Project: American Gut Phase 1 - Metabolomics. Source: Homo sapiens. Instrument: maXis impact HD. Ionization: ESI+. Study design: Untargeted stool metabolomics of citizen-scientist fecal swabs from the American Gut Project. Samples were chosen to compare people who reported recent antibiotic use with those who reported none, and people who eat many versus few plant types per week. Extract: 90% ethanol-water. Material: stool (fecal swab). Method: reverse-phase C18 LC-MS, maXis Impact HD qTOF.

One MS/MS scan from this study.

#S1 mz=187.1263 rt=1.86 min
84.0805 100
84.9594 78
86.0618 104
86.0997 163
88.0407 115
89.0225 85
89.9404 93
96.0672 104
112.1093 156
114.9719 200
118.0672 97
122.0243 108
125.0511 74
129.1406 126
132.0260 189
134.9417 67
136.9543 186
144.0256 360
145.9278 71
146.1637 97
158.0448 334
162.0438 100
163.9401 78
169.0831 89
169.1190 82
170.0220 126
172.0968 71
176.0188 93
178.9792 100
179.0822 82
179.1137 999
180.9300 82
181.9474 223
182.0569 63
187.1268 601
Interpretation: Tentative composition C9H19N2S+. Another ion of the same compound would help confirm this. Much of the strong signal is not assigned to this ion.
